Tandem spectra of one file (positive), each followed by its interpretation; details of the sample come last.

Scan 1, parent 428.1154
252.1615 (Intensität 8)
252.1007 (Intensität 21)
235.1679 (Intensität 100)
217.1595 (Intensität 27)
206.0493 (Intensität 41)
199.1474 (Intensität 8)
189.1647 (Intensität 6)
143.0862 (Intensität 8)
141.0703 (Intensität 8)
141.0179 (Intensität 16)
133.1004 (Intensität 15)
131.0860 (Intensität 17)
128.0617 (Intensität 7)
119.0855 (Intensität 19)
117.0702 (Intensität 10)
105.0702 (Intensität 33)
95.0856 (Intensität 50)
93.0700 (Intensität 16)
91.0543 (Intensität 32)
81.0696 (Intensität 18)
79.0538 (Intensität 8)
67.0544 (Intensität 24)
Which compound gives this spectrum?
By mass alone: 141.0703 C11H9+, 131.0860 C10H11+, 119.0855 C9H11+, 117.0702 C9H9+, 105.0702 C8H9+, 95.0856 C7H11+, 93.0700 C7H9+, 91.0543 C7H7+, 81.0696 C6H9+, 79.0538 C6H7+, 67.0544 C5H7+. Often a marker: 91.0543 (benzyl or tropylium); isomers are possible. RT = 266 s

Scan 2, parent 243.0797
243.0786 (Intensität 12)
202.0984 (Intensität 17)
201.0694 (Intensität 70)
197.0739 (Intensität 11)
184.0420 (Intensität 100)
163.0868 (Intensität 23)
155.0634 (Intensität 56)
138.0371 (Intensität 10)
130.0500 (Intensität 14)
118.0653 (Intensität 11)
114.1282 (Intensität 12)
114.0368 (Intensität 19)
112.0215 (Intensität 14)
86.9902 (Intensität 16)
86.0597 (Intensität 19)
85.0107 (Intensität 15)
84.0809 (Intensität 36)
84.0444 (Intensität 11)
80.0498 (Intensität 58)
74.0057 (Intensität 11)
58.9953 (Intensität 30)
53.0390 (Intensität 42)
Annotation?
By mass alone: 130.0500 C5H8NO3+, 118.0653 C8H8N+, 86.0597 C4H8NO+, 84.0809 C5H10N+, 84.0444 C4H6NO+, 80.0498 C5H6N+, 53.0390 C4H5+. Often a marker: 84.0809 (lysine or pipecolate immonium); isomers are possible. RT = 266 s

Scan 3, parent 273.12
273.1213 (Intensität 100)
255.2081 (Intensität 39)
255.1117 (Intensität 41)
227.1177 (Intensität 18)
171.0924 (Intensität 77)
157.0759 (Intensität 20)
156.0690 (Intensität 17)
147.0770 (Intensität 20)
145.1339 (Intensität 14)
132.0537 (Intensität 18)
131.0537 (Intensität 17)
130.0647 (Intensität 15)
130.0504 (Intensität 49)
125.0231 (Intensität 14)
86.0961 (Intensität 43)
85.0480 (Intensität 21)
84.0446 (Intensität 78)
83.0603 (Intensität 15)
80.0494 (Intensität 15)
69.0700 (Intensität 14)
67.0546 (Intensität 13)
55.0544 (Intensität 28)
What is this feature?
By mass alone: 147.0770 C5H11N2O3+, 145.1339 C7H17N2O+, 130.0647 C9H8N+, 130.0504 C5H8NO3+, 125.0231 C6H5O3+, 86.0961 C5H12N+, 84.0446 C4H6NO+, 83.0603 C4H7N2+, 80.0494 C5H6N+, 69.0700 C5H9+, 67.0546 C5H7+, 55.0544 C4H7+. Often a marker: 130.0647 (indole methylene), 86.0961 (leucine or isoleucine immonium), 84.0446 (glutamate or glutamine fragment); isomers are possible. RT = 261 s

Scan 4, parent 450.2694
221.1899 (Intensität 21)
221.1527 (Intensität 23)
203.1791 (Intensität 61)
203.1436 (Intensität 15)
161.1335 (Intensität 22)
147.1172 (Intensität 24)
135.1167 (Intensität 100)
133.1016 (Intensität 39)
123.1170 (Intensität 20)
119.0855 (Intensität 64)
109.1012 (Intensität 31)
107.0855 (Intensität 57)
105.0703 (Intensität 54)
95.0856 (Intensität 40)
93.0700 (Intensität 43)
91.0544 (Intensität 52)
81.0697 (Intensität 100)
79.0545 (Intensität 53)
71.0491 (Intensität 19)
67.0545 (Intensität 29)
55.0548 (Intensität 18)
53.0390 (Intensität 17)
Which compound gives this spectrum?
By mass alone: 147.1172 C11H15+, 135.1167 C10H15+, 133.1016 C10H13+, 123.1170 C9H15+, 119.0855 C9H11+, 109.1012 C8H13+, 107.0855 C8H11+, 105.0703 C8H9+, 95.0856 C7H11+, 93.0700 C7H9+, 91.0544 C7H7+, 81.0697 C6H9+, 79.0545 C6H7+, 71.0491 C4H7O+, 67.0545 C5H7+, 53.0390 C4H5+. Often a marker: 91.0544 (benzyl or tropylium); isomers are possible. RT = 266 s

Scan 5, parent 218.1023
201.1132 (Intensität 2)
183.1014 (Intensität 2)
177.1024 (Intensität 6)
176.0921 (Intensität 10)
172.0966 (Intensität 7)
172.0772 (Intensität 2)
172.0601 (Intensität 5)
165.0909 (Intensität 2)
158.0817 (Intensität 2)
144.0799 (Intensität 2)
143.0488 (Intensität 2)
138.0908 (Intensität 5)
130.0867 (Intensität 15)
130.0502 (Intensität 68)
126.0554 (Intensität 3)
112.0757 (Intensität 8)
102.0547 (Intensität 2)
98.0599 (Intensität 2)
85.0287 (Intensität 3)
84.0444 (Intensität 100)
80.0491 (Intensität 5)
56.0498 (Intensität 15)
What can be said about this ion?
By mass alone: 172.0966 C8H14NO3+, 130.0867 C6H12NO2+, 130.0502 C5H8NO3+, 112.0757 C6H10NO+, 84.0444 C4H6NO+, 56.0498 C3H6N+. Often a marker: 84.0444 (glutamate or glutamine fragment); isomers are possible. RT = 269 s

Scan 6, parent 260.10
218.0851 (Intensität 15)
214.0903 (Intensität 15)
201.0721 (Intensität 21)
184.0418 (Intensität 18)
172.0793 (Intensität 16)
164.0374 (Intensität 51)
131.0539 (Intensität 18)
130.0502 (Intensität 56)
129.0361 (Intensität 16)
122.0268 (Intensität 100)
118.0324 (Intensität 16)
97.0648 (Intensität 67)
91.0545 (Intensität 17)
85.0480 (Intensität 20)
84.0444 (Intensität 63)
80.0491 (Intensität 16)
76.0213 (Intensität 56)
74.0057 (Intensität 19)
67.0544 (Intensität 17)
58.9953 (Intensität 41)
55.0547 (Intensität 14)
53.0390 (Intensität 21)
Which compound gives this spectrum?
By mass alone: 130.0502 C5H8NO3+, 97.0648 C6H9O+, 91.0545 C7H7+, 84.0444 C4H6NO+, 80.0491 C5H6N+, 67.0544 C5H7+, 55.0547 C4H7+, 53.0390 C4H5+. Often a marker: 91.0545 (benzyl or tropylium), 84.0444 (glutamate or glutamine fragment); isomers are possible. RT = 267 s

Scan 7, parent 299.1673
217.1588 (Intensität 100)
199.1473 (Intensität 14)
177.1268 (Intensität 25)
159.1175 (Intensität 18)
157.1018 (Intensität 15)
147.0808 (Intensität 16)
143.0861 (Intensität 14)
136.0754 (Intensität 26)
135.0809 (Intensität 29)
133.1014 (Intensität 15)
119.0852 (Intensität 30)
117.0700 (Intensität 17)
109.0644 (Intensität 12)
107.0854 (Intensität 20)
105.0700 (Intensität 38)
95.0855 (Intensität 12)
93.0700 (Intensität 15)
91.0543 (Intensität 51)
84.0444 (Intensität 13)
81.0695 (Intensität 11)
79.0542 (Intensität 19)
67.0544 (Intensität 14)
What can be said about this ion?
By mass alone: 135.0809 C9H11O+, 133.1014 C10H13+, 119.0852 C9H11+, 109.0644 C7H9O+, 107.0854 C8H11+, 105.0700 C8H9+, 95.0855 C7H11+, 93.0700 C7H9+, 91.0543 C7H7+, 84.0444 C4H6NO+, 81.0695 C6H9+, 79.0542 C6H7+, 67.0544 C5H7+. Often a marker: 91.0543 (benzyl or tropylium); isomers are possible. RT = 263 s

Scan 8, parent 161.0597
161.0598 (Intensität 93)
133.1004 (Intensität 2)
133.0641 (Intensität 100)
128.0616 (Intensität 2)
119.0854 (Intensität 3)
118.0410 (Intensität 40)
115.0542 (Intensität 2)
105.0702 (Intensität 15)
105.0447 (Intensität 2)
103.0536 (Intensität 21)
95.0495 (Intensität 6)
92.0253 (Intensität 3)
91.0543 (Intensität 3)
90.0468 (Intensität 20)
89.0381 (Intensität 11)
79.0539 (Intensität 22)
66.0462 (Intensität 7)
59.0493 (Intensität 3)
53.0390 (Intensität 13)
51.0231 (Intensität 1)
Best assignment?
By mass alone: 105.0702 C8H9+, 95.0495 C6H7O+, 89.0381 C7H5+, 79.0539 C6H7+, 53.0390 C4H5+. RT = 265 s

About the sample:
Source: Homo sapiens
MS platform: Q Exactive
Preparation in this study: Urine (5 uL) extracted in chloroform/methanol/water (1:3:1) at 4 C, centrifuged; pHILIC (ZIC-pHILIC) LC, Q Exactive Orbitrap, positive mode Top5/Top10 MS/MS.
Material: urine
Clinical group: resistant hypertension patients
Extract: chloroform/methanol/water (1:3:1)
Method: pHILIC, Q Exactive, positive mode MS/MS
Smoking: Smoker
Data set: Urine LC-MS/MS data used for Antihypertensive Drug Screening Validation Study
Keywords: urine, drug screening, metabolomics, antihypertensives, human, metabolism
